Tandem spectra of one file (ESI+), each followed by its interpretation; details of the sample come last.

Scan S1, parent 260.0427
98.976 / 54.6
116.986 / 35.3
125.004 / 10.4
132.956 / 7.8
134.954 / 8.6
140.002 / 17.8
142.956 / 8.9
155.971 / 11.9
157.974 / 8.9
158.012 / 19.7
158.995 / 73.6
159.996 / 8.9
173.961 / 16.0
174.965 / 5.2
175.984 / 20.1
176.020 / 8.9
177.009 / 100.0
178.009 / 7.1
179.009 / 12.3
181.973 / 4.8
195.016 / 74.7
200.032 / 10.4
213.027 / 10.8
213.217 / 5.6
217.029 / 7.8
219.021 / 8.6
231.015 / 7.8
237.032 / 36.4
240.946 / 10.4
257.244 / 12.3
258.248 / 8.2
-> Likely calcium adduct ion: CaC8H14NO6+. Confidence 0.95. Observed at 36 s.

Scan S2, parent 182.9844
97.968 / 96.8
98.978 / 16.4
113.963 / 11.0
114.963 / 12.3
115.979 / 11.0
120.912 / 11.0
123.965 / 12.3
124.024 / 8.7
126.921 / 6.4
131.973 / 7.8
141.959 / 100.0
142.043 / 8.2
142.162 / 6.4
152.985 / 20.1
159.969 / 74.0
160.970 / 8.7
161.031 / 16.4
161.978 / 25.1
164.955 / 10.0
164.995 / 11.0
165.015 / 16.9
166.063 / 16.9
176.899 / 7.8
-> Reads as inorganic or metal-containing ion. This scan alone may not settle the call. Confidence 0.77. Observed at 28 s.

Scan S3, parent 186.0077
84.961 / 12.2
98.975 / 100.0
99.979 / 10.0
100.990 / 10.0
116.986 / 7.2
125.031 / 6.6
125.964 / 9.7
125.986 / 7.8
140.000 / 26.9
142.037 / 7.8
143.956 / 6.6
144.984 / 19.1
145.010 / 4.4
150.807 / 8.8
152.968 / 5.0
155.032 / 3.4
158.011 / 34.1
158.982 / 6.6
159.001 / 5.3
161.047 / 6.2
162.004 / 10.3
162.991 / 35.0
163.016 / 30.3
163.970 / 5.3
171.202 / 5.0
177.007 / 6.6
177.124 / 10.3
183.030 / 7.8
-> Reads as inorganic or metal-containing ion. Confidence 0.80. Observed at 29 s.

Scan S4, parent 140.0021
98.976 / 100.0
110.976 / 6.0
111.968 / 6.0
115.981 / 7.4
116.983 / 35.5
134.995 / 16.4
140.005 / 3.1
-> Reads as inorganic or metal-containing ion. Confidence 0.80. Observed at 24 s.

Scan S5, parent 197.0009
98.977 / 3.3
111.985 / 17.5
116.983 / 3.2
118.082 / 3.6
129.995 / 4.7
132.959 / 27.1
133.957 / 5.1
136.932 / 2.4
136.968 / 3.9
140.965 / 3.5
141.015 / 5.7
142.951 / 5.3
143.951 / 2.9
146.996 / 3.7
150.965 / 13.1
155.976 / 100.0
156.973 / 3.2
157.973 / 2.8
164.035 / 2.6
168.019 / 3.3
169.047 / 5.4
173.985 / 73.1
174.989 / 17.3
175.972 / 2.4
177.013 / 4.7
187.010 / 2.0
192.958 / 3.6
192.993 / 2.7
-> Reads as inorganic or metal-containing ion. Confidence 0.80. Observed at 20 s.

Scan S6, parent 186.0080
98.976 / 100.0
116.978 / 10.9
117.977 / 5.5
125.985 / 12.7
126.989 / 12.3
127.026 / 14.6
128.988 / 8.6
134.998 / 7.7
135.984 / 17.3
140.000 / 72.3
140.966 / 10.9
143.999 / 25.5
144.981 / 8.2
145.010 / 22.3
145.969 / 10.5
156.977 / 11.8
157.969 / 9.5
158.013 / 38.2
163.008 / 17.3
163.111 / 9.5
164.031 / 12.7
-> Tentative composition C5H10Cl2NO2+. Observed at 28 s.

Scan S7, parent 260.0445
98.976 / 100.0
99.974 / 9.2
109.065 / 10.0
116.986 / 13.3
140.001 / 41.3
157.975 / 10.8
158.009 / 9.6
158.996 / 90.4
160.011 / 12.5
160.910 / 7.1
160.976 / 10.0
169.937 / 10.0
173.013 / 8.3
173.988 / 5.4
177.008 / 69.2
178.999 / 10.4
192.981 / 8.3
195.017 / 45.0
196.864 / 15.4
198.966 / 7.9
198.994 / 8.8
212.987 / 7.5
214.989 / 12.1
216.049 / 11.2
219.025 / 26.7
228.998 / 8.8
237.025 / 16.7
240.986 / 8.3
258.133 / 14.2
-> Likely calcium adduct ion: CaC8H14NO6+. Confidence 0.95. Observed at 33 s.

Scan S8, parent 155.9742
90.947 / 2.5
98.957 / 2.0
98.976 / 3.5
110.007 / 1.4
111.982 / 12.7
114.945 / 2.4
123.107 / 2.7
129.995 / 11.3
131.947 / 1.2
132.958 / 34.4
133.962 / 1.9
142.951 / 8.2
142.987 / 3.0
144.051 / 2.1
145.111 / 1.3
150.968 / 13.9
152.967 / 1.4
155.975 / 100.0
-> Reads as inorganic or metal-containing ion. Confidence 0.80. Observed at 21 s.

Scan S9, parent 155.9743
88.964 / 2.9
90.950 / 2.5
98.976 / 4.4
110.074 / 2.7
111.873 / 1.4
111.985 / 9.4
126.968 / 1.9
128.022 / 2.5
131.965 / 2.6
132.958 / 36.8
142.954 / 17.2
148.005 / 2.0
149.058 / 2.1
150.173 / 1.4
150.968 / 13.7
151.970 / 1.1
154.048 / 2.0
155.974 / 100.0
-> Reads as inorganic or metal-containing ion. Confidence 0.80. Observed at 22 s.

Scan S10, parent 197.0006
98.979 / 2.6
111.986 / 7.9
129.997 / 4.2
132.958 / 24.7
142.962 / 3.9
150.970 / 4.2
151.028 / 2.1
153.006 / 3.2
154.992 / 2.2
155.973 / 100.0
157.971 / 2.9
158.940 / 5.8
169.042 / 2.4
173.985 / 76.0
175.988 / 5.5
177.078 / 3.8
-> Reads as inorganic or metal-containing ion. Confidence 0.80. Observed at 21 s.

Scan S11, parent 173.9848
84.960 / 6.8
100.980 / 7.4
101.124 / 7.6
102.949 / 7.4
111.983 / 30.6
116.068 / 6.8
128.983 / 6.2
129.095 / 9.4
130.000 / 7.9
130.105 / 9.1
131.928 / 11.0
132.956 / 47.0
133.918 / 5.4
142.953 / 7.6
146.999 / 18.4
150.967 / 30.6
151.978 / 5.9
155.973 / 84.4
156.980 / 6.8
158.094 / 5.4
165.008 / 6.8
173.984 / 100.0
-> Reads as inorganic or metal-containing ion. Confidence 0.80. Observed at 20 s.

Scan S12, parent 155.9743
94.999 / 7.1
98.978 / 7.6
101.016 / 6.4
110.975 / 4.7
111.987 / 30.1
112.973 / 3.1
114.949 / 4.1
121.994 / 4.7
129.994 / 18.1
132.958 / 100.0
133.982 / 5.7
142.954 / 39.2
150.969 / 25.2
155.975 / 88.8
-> Reads as inorganic or metal-containing ion. Confidence 0.80. Observed at 37 s.

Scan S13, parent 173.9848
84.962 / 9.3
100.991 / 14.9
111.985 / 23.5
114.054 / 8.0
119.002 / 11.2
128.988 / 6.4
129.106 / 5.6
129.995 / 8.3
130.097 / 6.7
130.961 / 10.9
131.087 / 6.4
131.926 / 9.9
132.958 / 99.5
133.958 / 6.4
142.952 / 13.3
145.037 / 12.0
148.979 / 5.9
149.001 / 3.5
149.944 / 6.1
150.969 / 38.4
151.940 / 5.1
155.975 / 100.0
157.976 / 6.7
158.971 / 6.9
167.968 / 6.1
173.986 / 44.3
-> Reads as inorganic or metal-containing ion. Confidence 0.80. Observed at 21 s.

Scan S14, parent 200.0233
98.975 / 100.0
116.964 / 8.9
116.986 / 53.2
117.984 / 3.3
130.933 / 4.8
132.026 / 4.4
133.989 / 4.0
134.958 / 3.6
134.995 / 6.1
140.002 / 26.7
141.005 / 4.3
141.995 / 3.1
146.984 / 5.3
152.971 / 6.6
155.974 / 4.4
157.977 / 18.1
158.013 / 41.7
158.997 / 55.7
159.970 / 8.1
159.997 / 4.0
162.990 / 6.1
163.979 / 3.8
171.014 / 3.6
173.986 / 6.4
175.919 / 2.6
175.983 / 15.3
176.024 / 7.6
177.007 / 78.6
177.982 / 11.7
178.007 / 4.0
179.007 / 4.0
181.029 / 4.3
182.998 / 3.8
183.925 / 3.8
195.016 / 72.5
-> Likely calcium adduct ion: CaC6H10NO4+. Confidence 0.97. Observed at 20 s.

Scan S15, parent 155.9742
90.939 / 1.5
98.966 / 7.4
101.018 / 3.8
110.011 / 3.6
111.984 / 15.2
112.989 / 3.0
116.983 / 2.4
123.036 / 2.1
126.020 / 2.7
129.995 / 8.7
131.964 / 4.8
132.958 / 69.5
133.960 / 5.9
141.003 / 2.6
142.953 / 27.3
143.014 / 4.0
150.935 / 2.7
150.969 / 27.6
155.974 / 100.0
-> Reads as inorganic or metal-containing ion. Confidence 0.80. Observed at 23 s.

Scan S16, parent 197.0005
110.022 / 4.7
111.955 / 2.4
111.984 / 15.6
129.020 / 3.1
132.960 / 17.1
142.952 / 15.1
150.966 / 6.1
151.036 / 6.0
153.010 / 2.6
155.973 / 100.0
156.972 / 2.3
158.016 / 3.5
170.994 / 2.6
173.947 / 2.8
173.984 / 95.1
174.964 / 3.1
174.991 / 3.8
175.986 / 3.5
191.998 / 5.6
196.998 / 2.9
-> Reads as inorganic or metal-containing ion. Confidence 0.80. Observed at 22 s.

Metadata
Source: Mus musculus
Mass spectrometer: maXis
Health: autism spectrum disorder model
Study: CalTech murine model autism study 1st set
